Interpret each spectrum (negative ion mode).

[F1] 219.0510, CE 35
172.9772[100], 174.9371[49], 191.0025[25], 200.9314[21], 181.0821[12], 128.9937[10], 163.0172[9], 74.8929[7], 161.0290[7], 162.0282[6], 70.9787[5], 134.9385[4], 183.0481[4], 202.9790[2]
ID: Tentative composition C8H11O7-. This scan alone may not settle the call. Some main peaks are unassigned, so the spectrum may be mixed. The spectrum may be mixed. RT = 6.9 min

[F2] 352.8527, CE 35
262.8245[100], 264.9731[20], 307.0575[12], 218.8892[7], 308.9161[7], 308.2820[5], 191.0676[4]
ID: Likely inorganic or metal-containing ion. RT = 6.6 min

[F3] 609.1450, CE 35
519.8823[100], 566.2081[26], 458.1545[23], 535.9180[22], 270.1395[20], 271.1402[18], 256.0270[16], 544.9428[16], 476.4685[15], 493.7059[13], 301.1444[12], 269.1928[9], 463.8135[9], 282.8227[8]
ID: Tentative composition C27H29O16-. This scan alone may not settle the call. Some main peaks are unassigned, so the spectrum may be mixed. RT = 6.1 min

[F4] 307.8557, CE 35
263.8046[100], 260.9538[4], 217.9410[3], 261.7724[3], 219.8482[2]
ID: Likely inorganic or metal-containing ion. RT = 6.3 min

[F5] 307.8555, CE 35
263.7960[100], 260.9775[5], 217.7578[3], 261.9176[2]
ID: Likely inorganic or metal-containing ion. RT = 7.1 min

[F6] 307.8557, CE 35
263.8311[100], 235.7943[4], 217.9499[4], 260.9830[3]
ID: Likely inorganic or metal-containing ion. RT = 6.4 min

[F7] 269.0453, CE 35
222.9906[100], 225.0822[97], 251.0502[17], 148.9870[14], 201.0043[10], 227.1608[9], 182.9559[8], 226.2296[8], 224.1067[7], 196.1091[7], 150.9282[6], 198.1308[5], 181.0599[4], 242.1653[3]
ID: Composition C15H9O5-; not identified further. This scan alone may not settle the call. Some main peaks are unassigned, so the spectrum may be mixed. RT = 6.2 min

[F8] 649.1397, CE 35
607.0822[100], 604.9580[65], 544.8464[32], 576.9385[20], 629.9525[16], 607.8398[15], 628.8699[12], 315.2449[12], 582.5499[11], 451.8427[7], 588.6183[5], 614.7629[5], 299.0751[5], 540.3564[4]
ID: Likely inorganic or metal-containing ion. RT = 6.0 min

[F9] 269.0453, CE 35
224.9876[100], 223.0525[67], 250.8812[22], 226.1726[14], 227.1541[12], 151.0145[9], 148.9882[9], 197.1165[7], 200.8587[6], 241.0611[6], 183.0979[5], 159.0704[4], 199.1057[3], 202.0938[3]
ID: Composition C15H9O5-; not identified further. This scan alone may not settle the call. Some main peaks are unassigned, so the spectrum may be mixed. RT = 6.7 min

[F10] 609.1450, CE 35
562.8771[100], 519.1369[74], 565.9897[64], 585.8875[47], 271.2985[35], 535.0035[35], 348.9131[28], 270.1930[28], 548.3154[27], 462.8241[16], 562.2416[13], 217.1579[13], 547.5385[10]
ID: Tentative composition C27H29O16-. Some main peaks are unassigned, so the spectrum may be mixed. RT = 6.6 min

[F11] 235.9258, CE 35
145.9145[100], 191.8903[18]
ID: Likely inorganic or metal-containing ion. RT = 6.6 min

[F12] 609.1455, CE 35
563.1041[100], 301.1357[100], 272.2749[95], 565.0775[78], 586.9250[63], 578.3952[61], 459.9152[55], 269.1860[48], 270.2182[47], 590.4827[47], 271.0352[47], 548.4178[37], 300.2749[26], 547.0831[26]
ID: Precursor loses C2H6O to 563.1041. Tentative composition C27H29O16-. Some main peaks are unassigned, so the spectrum may be mixed. RT = 6.7 min

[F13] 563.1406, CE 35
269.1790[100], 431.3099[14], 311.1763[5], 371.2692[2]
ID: Tentative composition C26H27O14-. This ion alone may not settle the call. Some main peaks are unassigned, so the spectrum may be mixed. The spectrum may be mixed. RT = 6.3 min

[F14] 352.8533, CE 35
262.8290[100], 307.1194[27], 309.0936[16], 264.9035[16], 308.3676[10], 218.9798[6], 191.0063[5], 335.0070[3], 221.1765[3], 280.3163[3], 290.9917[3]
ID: Likely inorganic or metal-containing ion. This scan alone may not settle the call. RT = 7.3 min

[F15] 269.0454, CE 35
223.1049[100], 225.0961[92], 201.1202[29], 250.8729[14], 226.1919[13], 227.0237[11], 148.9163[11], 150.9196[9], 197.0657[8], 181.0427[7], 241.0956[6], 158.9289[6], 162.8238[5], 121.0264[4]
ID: Tentative composition C15H9O5-. Some main peaks are unassigned, so the spectrum may be mixed. RT = 6.1 min

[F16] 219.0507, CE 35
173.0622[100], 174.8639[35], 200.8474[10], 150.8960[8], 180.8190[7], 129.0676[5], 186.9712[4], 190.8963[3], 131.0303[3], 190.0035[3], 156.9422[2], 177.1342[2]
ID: Tentative composition C8H11O7-. This scan alone may not settle the call. Some main peaks are unassigned, so the spectrum may be mixed. The spectrum may be mixed. RT = 7.1 min

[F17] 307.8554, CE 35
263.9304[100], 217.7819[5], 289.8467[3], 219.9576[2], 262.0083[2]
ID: Likely inorganic or metal-containing ion. RT = 6.9 min

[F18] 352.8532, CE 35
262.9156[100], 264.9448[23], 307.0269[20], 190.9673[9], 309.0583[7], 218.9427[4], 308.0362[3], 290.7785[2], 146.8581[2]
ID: Likely inorganic or metal-containing ion. RT = 6.7 min

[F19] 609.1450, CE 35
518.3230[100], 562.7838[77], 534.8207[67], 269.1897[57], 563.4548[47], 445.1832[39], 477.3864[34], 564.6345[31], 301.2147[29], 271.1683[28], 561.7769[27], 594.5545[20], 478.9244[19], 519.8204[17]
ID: Tentative composition C27H29O16-. This scan alone may not settle the call. Some main peaks are unassigned, so the spectrum may be mixed. RT = 6.1 min

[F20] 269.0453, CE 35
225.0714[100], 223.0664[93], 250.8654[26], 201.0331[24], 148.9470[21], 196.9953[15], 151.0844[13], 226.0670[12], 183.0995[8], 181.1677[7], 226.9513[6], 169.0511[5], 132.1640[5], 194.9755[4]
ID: Composition C15H9O5-; not identified further. This scan alone may not settle the call. Some main peaks are unassigned, so the spectrum may be mixed. RT = 6.8 min

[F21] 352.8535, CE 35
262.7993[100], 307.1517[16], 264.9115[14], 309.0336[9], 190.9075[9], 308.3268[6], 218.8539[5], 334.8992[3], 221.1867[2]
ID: Likely inorganic or metal-containing ion. RT = 6.0 min

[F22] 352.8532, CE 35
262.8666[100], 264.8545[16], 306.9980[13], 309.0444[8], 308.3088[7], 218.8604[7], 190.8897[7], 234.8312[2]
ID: Likely inorganic or metal-containing ion. This scan alone may not settle the call. RT = 7.2 min

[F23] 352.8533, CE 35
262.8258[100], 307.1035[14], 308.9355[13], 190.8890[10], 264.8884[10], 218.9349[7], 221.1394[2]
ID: Likely inorganic or metal-containing ion. This scan alone may not settle the call. RT = 5.9 min

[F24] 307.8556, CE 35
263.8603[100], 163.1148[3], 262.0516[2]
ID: Tentative composition C7H4Br2NO3-. Some main peaks are unassigned, so the spectrum may be mixed. RT = 5.8 min

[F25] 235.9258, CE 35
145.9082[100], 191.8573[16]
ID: Likely inorganic or metal-containing ion. RT = 7.3 min

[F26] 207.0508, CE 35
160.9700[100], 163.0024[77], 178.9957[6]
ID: Tentative composition C7H11O7-. Some main peaks are unassigned, so the spectrum may be mixed. RT = 6.7 min

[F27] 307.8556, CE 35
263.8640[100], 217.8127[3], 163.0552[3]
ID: Likely inorganic or metal-containing ion. This scan alone may not settle the call. RT = 5.8 min

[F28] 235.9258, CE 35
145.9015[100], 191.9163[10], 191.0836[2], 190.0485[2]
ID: Likely inorganic or metal-containing ion. RT = 5.9 min

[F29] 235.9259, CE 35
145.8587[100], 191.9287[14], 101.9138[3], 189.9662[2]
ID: Likely inorganic or metal-containing ion. RT = 6.0 min

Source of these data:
Listed for the study as a whole: Petroselinum crispum, blank sample
MS platform: LTQ-FT (Thermo Fisher Scientific)
This injection: cultivar: Paramount; treatment: cultivation shelf grown, 34S labeled; tissue: shoot; organism: Petroselinum crispum
Dataset: LC-MS analysis of parsley
